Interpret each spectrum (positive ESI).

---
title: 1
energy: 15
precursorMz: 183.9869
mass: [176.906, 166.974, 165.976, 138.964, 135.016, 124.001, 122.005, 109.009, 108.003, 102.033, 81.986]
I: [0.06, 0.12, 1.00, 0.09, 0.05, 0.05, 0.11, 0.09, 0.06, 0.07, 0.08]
Tentatively 2-hydroxysulfanyl-1,3-benzothiazole, OSc1nc2ccccc2s1 (C7H5NOS2, [M+H]+). Observed at 5.6 min.
Ranked candidates for C7H5NOS2 [M+H]+: 2-hydroxysulfanyl-1,3-benzothiazole, OSc1nc2ccccc2s1 (0.55); not listed (0.45)
Assigned peaks: 165.976 C7H4NS2+ loss of H2O; 122.005 C6H4NS+ loss of CH2OS; 109.009 C6H5S+ loss of CHNOS; 102.033 C7H4N+ loss of H2OS2

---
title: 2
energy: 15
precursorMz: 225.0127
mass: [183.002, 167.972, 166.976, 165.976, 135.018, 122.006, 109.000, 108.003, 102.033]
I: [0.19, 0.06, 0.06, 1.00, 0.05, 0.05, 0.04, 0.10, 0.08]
Neutral losses: C2H2O to 183.002. Tentative formulas, best first: C8H5N2O6+ 0.34. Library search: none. Observed at 4.2 min.

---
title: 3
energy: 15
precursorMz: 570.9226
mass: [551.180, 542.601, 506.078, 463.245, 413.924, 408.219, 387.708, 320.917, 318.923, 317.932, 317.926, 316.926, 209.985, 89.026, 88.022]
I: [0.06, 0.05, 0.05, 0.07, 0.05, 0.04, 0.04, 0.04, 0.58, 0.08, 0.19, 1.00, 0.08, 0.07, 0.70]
Likely inorganic or metal-containing ion. This scan alone may not settle the call. Observed at 9.9 min.

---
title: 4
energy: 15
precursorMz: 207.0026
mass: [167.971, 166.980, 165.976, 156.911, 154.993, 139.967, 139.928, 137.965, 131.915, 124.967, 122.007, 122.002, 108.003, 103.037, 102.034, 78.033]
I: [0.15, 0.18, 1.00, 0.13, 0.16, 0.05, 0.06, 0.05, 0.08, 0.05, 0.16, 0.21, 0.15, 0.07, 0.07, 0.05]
Likely metal adduct ion. Observed at 4.2 min.

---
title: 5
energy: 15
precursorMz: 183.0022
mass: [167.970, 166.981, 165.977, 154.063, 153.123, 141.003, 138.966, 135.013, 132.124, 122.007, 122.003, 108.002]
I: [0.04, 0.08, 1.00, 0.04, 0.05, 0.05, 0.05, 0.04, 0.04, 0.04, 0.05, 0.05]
Tentative formulas, best first: C7H7N2S2+ 0.54; C4H5F2N2O2S+ 0.08. Top candidate: [M+H]+ of C7H6N2S2. Under C7H7N2S2+: assigned ions: 165.977 C7H4NS2+, 122.007 C6H4NS+. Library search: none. Observed at 6.0 min.

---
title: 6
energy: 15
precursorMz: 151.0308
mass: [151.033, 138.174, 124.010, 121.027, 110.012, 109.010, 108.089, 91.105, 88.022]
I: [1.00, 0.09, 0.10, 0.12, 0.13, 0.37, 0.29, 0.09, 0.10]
Tentatively 2-Aminobenzothiazole, Nc1nc2ccccc2s1 (C7H6N2S, [M+H]+). Observed at 1.5 min.

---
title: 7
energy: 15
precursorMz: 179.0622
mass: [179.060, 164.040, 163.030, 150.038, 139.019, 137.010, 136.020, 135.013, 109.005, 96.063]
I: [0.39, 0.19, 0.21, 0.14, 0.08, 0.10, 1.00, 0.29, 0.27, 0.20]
Ion C9H11N2S+, likely [M+H]+ of C9H10N2S; structure open. Observed at 3.0 min.
Ranked candidates: N,N-dimethyl-1,3-benzothiazol-2-amine, CN(C)c1nc2ccccc2s1 as [M+H]+ (0.18); N,N-dimethyl-1,3-benzothiazol-1-ium-1-amine, CN(C)[s+]1cnc2ccccc21 as [M]+ (0.05); not listed (0.77)
Assigned peaks: 163.030 C8H7N2S+ loss of CH4; 150.038 C8H8NS+ loss of CH3N; 136.020 C7H6NS+ loss of C2H5N

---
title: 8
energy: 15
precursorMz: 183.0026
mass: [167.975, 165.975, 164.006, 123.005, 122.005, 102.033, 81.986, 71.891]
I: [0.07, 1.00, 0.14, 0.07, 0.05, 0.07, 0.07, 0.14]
Neutral losses: NH3 to 165.975. Tentative formulas, best first: C7H4FN2OS+ 0.30; C4H5F2N2O2S+ 0.15. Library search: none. Observed at 4.2 min.

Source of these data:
MS platform: Waters SYNAPT G2-S
